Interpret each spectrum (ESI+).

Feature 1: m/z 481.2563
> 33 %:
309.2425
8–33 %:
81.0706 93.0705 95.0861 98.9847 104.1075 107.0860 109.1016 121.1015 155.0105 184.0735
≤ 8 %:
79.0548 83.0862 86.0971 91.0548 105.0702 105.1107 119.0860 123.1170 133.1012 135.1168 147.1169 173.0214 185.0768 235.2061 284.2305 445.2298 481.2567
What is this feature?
Probably LPG 16:2, C22H41O9P, as [M+H]+. RT 9.6 min.
Assigned peaks: 481.2567: C22H42O9P+ precursor; 309.2425: C19H33O3+; 235.2061: C16H27O+; 184.0735: C9H12O4+•; 173.0214: C3H10O6P+; 155.0105: C3H8O5P+; 147.1169: C11H15+; 135.1168: C10H15+; 123.1170: C9H15+; 119.0860: C9H11+; 109.1016: C8H13+; 107.0860: C8H11+; 105.0702: C8H9+; 98.9847: H4O4P+; 95.0861: C7H11+; 93.0705: C7H9+; 91.0548: C7H7+; 83.0862: C6H11+; 81.0706: C6H9+; 79.0548: C6H7+

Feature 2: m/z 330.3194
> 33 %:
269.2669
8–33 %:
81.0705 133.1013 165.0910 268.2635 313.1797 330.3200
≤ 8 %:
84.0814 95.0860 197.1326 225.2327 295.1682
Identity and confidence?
By mass alone: 95.0860 C7H11+, 84.0814 C5H10N+, 81.0705 C6H9+. RT 9.7 min.

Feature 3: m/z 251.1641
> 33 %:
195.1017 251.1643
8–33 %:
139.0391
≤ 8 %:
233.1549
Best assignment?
Tentatively 3,5-Di-Tert-Butyl-4-Hydroxybenzoic Acid, CC(C)(C)c1cc(C(=O)O)cc(C(C)(C)C)c1O (C15H22O3, [M+H]+). Class: Benzene and substituted derivatives. RT 9.7 min.
Assigned peaks: 251.1643: C15H23O3+ precursor; 233.1549: C15H21O2+ loss of H2O; 195.1017: C11H15O3+ loss of C4H8; 139.0391: C7H7O3+
Candidates for C15H22O3 [M+H]+, with the chance of each: 3,5-Di-Tert-Butyl-4-Hydroxybenzoic Acid, CC(C)(C)c1cc(C(=O)O)cc(C(C)(C)C)c1O, p=0.55; not listed, p=0.45

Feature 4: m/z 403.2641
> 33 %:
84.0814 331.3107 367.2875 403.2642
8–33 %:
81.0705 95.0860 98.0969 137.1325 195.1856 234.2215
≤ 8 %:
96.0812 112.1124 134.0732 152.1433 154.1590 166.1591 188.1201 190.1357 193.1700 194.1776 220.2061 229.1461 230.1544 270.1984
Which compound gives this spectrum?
Mass differences fit HCl to 367.2875. By mass alone: 154.1590 C10H20N+, 137.1325 C10H17+, 98.0969 C6H12N+, 96.0812 C6H10N+, 95.0860 C7H11+, 84.0814 C5H10N+, 81.0705 C6H9+. Possible markers: 84.0814 (lysine or pipecolate immonium). RT 9.7 min.

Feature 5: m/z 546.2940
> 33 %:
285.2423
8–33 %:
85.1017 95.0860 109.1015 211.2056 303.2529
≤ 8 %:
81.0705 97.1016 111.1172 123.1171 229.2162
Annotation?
A weak lead: SQMG 14:0, C23H44O11S, [M+NH4]+. RT 9.7 min.
Assigned peaks: 303.2529: C17H35O4+; 285.2423: C17H33O3+; 229.2162: C14H29O2+; 211.2056: C14H27O+; 123.1171: C9H15+; 111.1172: C8H15+; 109.1015: C8H13+; 97.1016: C7H13+; 95.0860: C7H11+; 85.1017: C6H13+; 81.0705: C6H9+

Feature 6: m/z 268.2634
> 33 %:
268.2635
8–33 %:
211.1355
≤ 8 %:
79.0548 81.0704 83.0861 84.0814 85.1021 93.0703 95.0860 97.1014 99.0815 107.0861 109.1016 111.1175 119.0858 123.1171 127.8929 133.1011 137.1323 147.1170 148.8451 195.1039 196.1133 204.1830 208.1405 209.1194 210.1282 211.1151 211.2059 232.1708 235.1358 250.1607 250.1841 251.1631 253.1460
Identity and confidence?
Ion formula C17H34NO+; adduct and structure open. A better scan would help confirm this. RT 9.6 min.

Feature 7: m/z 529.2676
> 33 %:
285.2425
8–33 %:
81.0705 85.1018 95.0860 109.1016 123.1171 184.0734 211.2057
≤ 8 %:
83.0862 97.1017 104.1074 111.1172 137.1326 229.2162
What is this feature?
Probably SQMG 14:0, C23H44O11S, as [M+H]+. RT 9.7 min.
Assigned peaks: 285.2425: C17H33O3+; 229.2162: C14H29O2+; 211.2057: C14H27O+; 137.1326: C10H17+; 123.1171: C9H15+; 111.1172: C8H15+; 109.1016: C8H13+; 97.1017: C7H13+; 95.0860: C7H11+; 85.1018: C6H13+; 83.0862: C6H11+; 81.0705: C6H9+

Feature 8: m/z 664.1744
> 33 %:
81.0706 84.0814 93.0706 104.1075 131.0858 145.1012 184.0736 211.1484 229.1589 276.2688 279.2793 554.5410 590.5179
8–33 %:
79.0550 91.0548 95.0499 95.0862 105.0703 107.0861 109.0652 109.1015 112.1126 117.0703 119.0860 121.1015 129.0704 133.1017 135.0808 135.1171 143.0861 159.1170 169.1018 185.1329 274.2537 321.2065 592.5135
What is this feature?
Formula candidates: C27H35KN3O14+ 0.08. By mass alone: 169.1018 C13H13+, 159.1170 C12H15+, 145.1012 C11H13+, 143.0861 C11H11+, 135.1171 C10H15+, 135.0808 C9H11O+, 131.0858 C10H11+, 129.0704 C10H9+, 119.0860 C9H11+, 117.0703 C9H9+, 112.1126 C7H14N+, 109.1015 C8H13+, 109.0652 C7H9O+, 107.0861 C8H11+, 105.0703 C8H9+, 104.1075 C5H14NO+, 95.0862 C7H11+, 95.0499 C6H7O+, 93.0706 C7H9+, 91.0548 C7H7+, 84.0814 C5H10N+, 81.0706 C6H9+, 79.0550 C6H7+. Possible markers: 104.1075 (choline), 91.0548 (benzyl or tropylium), 84.0814 (lysine or pipecolate immonium). RT 9.7 min.

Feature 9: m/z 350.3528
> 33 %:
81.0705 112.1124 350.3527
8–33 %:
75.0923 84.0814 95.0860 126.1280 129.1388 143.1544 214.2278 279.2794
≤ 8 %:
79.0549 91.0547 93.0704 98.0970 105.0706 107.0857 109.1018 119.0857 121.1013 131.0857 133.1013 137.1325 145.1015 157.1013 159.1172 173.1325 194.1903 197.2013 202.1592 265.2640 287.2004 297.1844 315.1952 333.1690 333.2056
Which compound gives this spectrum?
[M+H]+ of C22H43N3; a weak lead is CC(C)=CCCC(C)=CCCC(C)=CCNCCCNCCCCN or something close to it. Class: Organonitrogen compounds. RT 9.7 min.
Assigned peaks: 350.3527: C22H44N3+ precursor; 279.2794: C18H35N2+ loss of C4H9N; 265.2640: C17H33N2+ loss of C5H11N; 214.2278: C12H28N3+; 197.2013: C12H25N2+; 194.1903: C13H24N+; 173.1325: C13H17+; 159.1172: C12H15+; 157.1013: C12H13+; 145.1015: C11H13+; 143.1544: C8H19N2+; 137.1325: C10H17+; 131.0857: C10H11+; 129.1388: C7H17N2+; 126.1280: C8H16N+; 119.0857: C9H11+; 112.1124: C7H14N+; 109.1018: C8H13+; 107.0857: C8H11+; 105.0706: C8H9+; 98.0970: C6H12N+; 95.0860: C7H11+; 93.0704: C7H9+; 91.0547: C7H7+; 84.0814: C5H10N+; 81.0705: C6H9+; 79.0549: C6H7+; 75.0923: C3H11N2+

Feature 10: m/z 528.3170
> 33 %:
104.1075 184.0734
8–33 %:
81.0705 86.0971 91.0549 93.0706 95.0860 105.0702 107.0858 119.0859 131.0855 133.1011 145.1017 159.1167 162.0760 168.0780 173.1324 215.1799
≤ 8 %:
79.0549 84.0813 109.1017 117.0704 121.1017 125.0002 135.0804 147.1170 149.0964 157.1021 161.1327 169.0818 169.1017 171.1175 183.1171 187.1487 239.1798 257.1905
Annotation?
By mass alone: 173.1324 C13H17+, 171.1175 C13H15+, 169.1017 C13H13+, 161.1327 C12H17+, 157.1021 C12H13+, 149.0964 C10H13O+, 147.1170 C11H15+, 145.1017 C11H13+, 135.0804 C9H11O+, 131.0855 C10H11+, 119.0859 C9H11+, 117.0704 C9H9+, 109.1017 C8H13+, 107.0858 C8H11+, 105.0702 C8H9+, 104.1075 C5H14NO+, 95.0860 C7H11+, 93.0706 C7H9+, 91.0549 C7H7+, 86.0971 C5H12N+, 84.0813 C5H10N+, 81.0705 C6H9+, 79.0549 C6H7+. Possible markers: 104.1075 (choline). RT 9.8 min.

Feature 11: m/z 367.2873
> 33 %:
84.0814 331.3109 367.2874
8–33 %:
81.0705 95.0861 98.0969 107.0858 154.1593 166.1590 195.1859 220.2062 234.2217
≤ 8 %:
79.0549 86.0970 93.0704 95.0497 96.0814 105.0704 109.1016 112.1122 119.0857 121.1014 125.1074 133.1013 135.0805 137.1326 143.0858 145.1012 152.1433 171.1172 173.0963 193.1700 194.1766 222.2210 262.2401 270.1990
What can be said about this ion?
Mass differences fit HCl to 331.3109. By mass alone: 166.1590 C11H20N+, 154.1593 C10H20N+, 152.1433 C10H18N+, 145.1012 C11H13+, 137.1326 C10H17+, 135.0805 C9H11O+, 125.1074 C7H13N2+, 119.0857 C9H11+, 112.1122 C7H14N+, 109.1016 C8H13+, 107.0858 C8H11+, 105.0704 C8H9+, 98.0969 C6H12N+, 96.0814 C6H10N+, 95.0861 C7H11+, 95.0497 C6H7O+, 93.0704 C7H9+, 86.0970 C5H12N+, 84.0814 C5H10N+, 81.0705 C6H9+, 79.0549 C6H7+. Possible markers: 84.0814 (lysine or pipecolate immonium). RT 9.8 min.

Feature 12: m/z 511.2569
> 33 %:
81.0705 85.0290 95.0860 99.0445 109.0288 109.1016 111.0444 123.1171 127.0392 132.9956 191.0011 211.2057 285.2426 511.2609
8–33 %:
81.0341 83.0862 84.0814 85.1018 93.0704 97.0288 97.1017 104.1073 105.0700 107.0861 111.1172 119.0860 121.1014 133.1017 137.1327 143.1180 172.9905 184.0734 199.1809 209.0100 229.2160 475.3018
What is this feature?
By mass alone: 143.1180 C7H15N2O+, 137.1327 C10H17+, 127.0392 C6H7O3+, 123.1171 C9H15+, 119.0860 C9H11+, 111.1172 C8H15+, 111.0444 C6H7O2+, 109.1016 C8H13+, 109.0288 C6H5O2+, 107.0861 C8H11+, 105.0700 C8H9+, 104.1073 C5H14NO+, 99.0445 C5H7O2+, 97.1017 C7H13+, 97.0288 C5H5O2+, 95.0860 C7H11+, 93.0704 C7H9+, 85.1018 C6H13+, 85.0290 C4H5O2+, 84.0814 C5H10N+, 83.0862 C6H11+, 81.0705 C6H9+, 81.0341 C5H5O+. Possible markers: 104.1073 (choline). RT 9.7 min.

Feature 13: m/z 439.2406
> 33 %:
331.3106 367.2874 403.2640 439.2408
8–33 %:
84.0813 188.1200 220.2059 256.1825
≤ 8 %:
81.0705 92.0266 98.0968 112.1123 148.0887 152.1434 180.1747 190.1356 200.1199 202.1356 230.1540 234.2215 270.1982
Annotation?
Mass differences fit HCl to 403.2640. By mass alone: 152.1434 C10H18N+, 98.0968 C6H12N+, 84.0813 C5H10N+. Possible markers: 84.0813 (lysine or pipecolate immonium). RT 9.8 min.

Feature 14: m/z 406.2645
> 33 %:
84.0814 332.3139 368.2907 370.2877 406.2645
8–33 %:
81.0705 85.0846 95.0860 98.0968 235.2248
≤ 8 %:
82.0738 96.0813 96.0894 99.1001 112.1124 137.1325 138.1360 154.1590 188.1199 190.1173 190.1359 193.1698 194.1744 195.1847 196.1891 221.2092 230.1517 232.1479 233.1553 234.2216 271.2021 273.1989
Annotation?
Mass differences fit HCl to 370.2877. By mass alone: 154.1590 C10H20N+, 137.1325 C10H17+, 98.0968 C6H12N+, 96.0813 C6H10N+, 95.0860 C7H11+, 84.0814 C5H10N+, 81.0705 C6H9+. Possible markers: 84.0814 (lysine or pipecolate immonium). RT 9.7 min.

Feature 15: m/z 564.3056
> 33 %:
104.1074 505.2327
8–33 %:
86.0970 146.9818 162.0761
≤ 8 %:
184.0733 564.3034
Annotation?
A weak lead: LPC 20:5, C28H48NO7P, [M+Na]+. RT 9.8 min.
Assigned peaks: 564.3034: C28H48NNaO7P+ precursor; 505.2327: C25H39NaO7P+ loss of C3H9N; 162.0761: C6H12NO4+; 146.9818: C2H5NaO4P+; 104.1074: C5H14NO+; 86.0970: C5H12N+

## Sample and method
Source given for the study: environmental samples
MS platform: Q Exactive
Preparation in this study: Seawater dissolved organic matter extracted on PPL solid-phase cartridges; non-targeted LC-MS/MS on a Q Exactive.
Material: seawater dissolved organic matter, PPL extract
Extract: PPL solid-phase extraction
Setting: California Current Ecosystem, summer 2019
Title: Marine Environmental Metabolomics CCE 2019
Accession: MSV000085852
